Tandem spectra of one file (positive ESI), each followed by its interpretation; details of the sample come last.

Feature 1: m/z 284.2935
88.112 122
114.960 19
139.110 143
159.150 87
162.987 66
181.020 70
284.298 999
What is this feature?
By mass alone: 88.112 C5H14N+. No formula scored well. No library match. tR 3.0 min.

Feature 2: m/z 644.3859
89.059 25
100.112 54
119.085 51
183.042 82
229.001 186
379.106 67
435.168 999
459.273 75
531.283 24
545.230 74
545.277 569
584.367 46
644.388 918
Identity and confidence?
By mass alone: 119.085 C9H11+, 100.112 C6H14N+. No formula scored well. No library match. tR 3.0 min.

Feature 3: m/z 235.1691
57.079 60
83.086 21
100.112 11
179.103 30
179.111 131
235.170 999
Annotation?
The ion is C15H23O2+. A better scan would help confirm this. tR 3.0 min.

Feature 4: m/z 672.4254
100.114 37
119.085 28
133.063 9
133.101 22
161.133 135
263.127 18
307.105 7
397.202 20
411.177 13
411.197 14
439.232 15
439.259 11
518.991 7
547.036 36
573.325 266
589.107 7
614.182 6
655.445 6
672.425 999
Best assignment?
By mass alone: 161.133 C12H17+, 133.101 C10H13+, 119.085 C9H11+. No formula scored well. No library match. tR 3.1 min.

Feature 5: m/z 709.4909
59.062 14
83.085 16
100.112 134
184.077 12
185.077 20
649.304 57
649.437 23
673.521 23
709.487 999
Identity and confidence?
By mass alone: 100.112 C6H14N+, 83.085 C6H11+. No formula scored well. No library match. tR 3.1 min.

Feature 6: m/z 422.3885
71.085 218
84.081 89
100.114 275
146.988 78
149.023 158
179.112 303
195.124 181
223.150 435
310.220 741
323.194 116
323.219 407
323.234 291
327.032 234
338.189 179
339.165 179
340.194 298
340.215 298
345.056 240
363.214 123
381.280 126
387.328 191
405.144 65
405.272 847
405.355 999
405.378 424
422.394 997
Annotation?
By mass alone: 84.081 C5H10N+, 71.085 C5H11+. No formula scored well. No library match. tR 3.1 min.

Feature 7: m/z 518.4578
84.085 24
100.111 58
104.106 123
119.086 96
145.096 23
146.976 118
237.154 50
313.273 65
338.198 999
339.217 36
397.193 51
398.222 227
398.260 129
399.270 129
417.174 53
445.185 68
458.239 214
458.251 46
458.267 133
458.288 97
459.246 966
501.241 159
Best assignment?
By mass alone: 119.086 C9H11+, 104.106 C5H14NO+, 100.111 C6H14N+. No formula scored well. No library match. tR 3.1 min.

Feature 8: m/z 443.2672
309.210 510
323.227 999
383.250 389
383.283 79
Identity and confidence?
Formula candidates: C20H45O6P2+ 0.09. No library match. tR 3.1 min.

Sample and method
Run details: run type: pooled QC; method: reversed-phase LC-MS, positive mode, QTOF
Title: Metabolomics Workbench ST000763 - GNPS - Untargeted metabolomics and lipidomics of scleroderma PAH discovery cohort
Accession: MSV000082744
